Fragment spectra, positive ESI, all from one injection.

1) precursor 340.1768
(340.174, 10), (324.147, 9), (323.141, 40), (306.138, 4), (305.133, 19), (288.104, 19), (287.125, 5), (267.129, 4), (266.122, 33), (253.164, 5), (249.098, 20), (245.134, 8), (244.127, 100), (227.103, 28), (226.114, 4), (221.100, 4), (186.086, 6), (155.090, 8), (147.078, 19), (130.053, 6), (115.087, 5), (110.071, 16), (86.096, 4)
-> Tentative composition C18H22N5O2+. This scan alone may not settle the call. Some main peaks are unassigned, so the spectrum may be mixed. tR 1.1 min.

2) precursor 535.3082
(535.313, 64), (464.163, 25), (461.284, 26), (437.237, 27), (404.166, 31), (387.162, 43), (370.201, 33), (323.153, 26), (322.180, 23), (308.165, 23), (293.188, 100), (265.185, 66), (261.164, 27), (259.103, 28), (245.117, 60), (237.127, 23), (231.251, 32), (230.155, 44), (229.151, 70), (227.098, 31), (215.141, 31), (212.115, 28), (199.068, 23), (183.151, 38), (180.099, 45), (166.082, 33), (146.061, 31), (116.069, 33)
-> Small ions: 116.069 C5H10NO2+. tR 4.2 min.

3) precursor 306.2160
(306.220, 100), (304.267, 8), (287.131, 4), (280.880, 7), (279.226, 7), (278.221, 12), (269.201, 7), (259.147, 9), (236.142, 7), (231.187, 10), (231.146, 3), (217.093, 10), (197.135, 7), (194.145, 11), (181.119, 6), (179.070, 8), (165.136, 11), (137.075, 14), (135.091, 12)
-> Precursor loses CO to 278.221, C2H5NO2 to 231.187. tR 4.2 min.

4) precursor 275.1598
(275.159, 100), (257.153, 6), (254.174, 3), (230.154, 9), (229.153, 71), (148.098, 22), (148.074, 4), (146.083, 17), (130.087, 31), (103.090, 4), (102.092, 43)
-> Ion C12H23N2O5+, likely [M+H]+ of C12H22N2O5; structure open. Estimated probability 0.87. tR 4.0 min.
Peak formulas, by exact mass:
  m/z 275.159 precursor
  m/z 229.153 C11H21N2O3+ (CH2O2 lost)
  m/z 148.098 C6H14NO3+
  m/z 130.087 C6H12NO2+
  m/z 102.092 C5H12NO+

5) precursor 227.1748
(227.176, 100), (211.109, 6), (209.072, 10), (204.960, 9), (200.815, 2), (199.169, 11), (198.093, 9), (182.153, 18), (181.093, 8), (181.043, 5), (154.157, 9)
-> Tentative composition C12H23N2O2+. tR 4.0 min.

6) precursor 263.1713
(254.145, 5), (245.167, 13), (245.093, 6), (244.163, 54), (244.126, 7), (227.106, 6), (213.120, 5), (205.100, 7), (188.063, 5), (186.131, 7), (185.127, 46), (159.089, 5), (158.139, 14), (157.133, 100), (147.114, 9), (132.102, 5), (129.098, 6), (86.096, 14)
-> Precursor loses C6H6 to 185.127. Small ions: 86.096 C5H12N+. tR 1.4 min.

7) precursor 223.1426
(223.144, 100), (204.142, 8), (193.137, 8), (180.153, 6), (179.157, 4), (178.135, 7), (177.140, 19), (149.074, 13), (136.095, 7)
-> Tentative formulas, best first: C10H24O3P+ 0.12. tR 3.8 min.

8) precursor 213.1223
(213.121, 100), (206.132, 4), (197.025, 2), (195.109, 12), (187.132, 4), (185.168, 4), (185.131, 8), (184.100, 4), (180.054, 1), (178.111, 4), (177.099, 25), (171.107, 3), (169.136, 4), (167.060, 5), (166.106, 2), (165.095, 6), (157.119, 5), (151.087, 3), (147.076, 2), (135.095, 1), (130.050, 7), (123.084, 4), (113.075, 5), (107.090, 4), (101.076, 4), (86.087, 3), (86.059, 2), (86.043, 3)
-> Tentative composition C10H17N2O3+. This scan alone may not settle the call. tR 1.2 min.

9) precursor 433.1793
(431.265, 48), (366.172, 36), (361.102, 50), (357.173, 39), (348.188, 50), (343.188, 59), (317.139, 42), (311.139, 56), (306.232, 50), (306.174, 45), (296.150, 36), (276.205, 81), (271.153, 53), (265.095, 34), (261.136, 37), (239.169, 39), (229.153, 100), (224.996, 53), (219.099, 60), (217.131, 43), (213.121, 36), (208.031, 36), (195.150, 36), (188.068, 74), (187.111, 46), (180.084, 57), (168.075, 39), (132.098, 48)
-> Tentative formulas, best first: C22H29N2O5S+ 0.41. tR 4.2 min.

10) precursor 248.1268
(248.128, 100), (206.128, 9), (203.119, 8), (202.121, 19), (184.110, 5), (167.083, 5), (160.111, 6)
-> Tentative composition C14H18NO3+. Estimated probability 0.73. tR 3.8 min.
Peak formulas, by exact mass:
  m/z 248.128 precursor
  m/z 202.121 C13H16NO+ (CH2O2 lost)
  m/z 184.110 C13H14N+ (CH2O2 + H2O lost)
  m/z 167.083 C13H11+ (CH7NO3 lost)
  m/z 160.111 C11H14N+ (C3H4O3 lost)
Chance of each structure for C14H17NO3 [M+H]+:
  3-Methyl-2-(1-oxoisoindolin-2-yl)pentanoic acid, CCC(C)C(C(=O)O)N1Cc2ccccc2C1=O: 20%
  something else: 80%

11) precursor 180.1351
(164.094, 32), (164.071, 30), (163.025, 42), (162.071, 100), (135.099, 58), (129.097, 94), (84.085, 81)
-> Tentative composition C9H19NNaO+. Another ion of the same compound would help confirm this. Some main peaks are unassigned, so the spectrum may be mixed. tR 1.3 min.

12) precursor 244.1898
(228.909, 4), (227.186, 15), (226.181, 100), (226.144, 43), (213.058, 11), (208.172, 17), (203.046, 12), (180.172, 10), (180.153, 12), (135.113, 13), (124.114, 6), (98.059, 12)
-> Ion C13H26NO3+, likely [M+H]+ of C13H25NO3; structure open. tR 4.1 min.

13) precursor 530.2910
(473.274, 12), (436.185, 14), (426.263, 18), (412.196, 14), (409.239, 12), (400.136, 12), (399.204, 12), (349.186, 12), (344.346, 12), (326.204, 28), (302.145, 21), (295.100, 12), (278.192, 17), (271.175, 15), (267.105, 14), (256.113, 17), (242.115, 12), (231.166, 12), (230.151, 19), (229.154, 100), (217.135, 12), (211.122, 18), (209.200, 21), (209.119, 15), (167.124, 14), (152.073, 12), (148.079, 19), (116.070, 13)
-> Small ions: 116.070 C5H10NO2+. tR 4.1 min.

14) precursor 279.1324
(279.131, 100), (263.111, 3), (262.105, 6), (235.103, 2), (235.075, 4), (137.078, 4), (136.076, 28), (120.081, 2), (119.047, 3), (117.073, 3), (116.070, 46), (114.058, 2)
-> Tentatively tyrosyl-proline, NC(Cc1ccc(O)cc1)C(=O)N1CCCC1C(=O)O or a related isomer (C14H18N2O4, [M+H]+). This scan alone may not settle the call. Estimated probability 0.70. tR 0.9 min.
Peak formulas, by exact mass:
  m/z 279.131 precursor
  m/z 262.105 C14H16NO4+ (NH3 lost)
  m/z 136.076 C8H10NO+
  m/z 120.081 C8H10N+
  m/z 116.070 C5H10NO2+
Chance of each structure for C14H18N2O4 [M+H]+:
  tyrosyl-proline, NC(Cc1ccc(O)cc1)C(=O)N1CCCC1C(=O)O: 35%
  something else: 65%

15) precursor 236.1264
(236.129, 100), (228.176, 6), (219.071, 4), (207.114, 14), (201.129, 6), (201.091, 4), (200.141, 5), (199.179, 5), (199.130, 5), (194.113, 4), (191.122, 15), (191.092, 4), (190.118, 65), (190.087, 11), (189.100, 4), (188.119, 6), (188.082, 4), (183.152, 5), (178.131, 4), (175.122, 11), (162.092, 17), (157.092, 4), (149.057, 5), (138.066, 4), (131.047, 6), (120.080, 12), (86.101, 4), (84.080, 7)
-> Ion formula C13H18NO3+; adduct and structure open. This scan alone may not settle the call. tR 1.5 min.

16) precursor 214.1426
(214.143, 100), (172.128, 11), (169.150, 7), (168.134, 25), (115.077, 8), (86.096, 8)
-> Tentative composition C11H20NO3+. tR 3.7 min.

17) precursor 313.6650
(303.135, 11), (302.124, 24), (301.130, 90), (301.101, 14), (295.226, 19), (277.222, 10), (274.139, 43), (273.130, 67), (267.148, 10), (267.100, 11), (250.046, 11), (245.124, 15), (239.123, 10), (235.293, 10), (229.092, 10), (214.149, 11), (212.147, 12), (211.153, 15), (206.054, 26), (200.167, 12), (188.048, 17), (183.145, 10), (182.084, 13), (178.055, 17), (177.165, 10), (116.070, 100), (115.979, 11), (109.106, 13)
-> No confident match or formula. tR 4.2 min.

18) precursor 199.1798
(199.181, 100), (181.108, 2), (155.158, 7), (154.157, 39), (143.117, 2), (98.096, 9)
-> Tentative composition C11H23N2O+. Possibly formed in the source. tR 3.4 min.

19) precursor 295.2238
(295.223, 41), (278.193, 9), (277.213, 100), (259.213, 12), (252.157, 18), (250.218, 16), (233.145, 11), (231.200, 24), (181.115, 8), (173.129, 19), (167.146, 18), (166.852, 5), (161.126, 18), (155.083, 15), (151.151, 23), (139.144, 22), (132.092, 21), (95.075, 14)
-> Tentative formulas, best first: C18H31O3+ 0.31. Precursor loses H2O to 277.213. tR 4.2 min.

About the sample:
Source: Staphylococcus capitis
MS platform: maXis
Run details: extract: methanol; material: bacterial culture supernatant extract; setting: healthy human skin isolate; medium: Tryptic Soy Broth
Project: Staphylococcus healthy skin isolates
Accession: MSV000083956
